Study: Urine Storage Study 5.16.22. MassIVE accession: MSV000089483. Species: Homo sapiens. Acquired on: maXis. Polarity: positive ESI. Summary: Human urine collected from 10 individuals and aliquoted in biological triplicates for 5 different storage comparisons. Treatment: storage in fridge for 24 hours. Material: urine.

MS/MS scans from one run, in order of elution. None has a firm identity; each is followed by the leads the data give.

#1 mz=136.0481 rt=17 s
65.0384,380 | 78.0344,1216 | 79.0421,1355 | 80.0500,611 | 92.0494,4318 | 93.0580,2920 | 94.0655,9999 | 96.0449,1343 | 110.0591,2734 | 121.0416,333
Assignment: Unknown.

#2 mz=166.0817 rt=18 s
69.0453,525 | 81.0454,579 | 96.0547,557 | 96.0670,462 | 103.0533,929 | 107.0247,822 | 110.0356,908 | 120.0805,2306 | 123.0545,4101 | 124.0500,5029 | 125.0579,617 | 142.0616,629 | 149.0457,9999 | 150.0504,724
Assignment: Likely siloxane background ion.

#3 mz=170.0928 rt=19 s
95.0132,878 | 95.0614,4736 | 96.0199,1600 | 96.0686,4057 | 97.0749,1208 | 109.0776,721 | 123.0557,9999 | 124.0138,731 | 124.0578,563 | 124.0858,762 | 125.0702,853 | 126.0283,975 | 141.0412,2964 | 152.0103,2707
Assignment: [M+H]+ of C7H11N3O2; best candidate, uncertain: 3-methylhistidine, Cn1cncc1CC(N)C(=O)O. Likely class: Carboxylic acids and derivatives. This scan alone may not settle the call.
Peak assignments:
  95.0132 C5H3O2+ (C2H9N3 lost)
  95.0614 C5H7N2+ (C2H5NO2 lost)
  96.0199 C3H2N3O+ (C4H10O lost)
  123.0557 C6H7N2O+ (CH5NO lost)
  125.0702 C6H9N2O+ (CH3NO lost)
Candidates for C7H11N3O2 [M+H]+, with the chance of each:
  3-methylhistidine, Cn1cncc1CC(N)C(=O)O 70%
  1-Methyl-L-histidine, Cn1cnc(CC(N)C(=O)O)c1 4%
  not listed 26%

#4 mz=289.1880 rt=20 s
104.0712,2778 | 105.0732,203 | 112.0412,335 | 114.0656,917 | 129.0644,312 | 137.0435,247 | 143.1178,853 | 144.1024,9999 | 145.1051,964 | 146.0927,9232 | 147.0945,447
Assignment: Low-mass fragments fit 146.0927 C5H12N3O2+, 144.1024 C7H14NO2+, 143.1178 C7H15N2O+, 104.0712 C4H10NO2+. Tentative formulas, best first: C12H25N4O4+, score 0.19.

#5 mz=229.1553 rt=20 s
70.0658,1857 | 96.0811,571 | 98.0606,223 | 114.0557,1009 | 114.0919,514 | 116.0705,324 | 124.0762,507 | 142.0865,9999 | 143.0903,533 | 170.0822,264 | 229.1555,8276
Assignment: [M]+ of C11H21N2O3; best candidate, uncertain: Tmap, CC(C(=O)N1CCCC1C(=O)[O-])[N+](C)(C)C.
Peak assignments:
  70.0658 C4H8N+
  96.0811 C6H10N+
  114.0557 C5H8NO2+
  114.0919 C6H12NO+
  124.0762 C7H10NO+
  142.0865 C7H12NO2+ (C4H9NO lost)
  229.1555 C11H21N2O3+ precursor
Candidates, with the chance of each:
  Tmap, CC(C(=O)N1CCCC1C(=O)[O-])[N+](C)(C)C as [M]+ 69%
  C[N+](C)(C)CCC(=O)N1CCCC1C(=O)O as [M]+ (in silico) 3%
  not listed 28%

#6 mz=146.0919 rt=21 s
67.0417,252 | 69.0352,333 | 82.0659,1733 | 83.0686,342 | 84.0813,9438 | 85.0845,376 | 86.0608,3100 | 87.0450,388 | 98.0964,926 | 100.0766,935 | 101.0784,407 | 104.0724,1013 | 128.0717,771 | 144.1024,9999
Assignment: Not annotated.

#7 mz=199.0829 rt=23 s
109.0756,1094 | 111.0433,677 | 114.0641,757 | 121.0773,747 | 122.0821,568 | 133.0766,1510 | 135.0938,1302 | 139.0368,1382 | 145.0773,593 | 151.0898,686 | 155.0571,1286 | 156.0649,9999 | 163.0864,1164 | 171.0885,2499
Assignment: Best ion formula, uncertain: C7H11N4O3+. This ion alone may not settle the call.
Peak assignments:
  109.0756 C6H9N2+ (CH2N2O3 lost)
  155.0571 C5H7N4O2+ (C2H4O lost)
  171.0885 C6H11N4O2+ (CO lost)

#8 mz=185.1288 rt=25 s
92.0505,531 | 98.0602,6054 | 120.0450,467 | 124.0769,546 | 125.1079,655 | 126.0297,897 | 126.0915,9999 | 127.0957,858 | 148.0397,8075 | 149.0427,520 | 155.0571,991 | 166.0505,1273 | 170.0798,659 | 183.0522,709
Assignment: Likely N-[3-(2-oxopyrrolidin-1-yl)propyl]acetamide, CC(=O)NCCCN1CCCC1=O (C9H16N2O2, [M+H]+).
Peak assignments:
  92.0505 C6H6N+ (C3H11NO2 lost)
  98.0602 C5H8NO+ (C4H9NO lost)
  124.0769 C7H10NO+ (C2H7NO lost)
  125.1079 C7H13N2+ (C2H4O2 lost)
  126.0915 C7H12NO+ (piece *CCCN1CCCC1=O)
Candidates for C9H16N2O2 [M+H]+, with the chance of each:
  N-[3-(2-oxopyrrolidin-1-yl)propyl]acetamide, CC(=O)NCCCN1CCCC1=O 74%
  not listed 26%
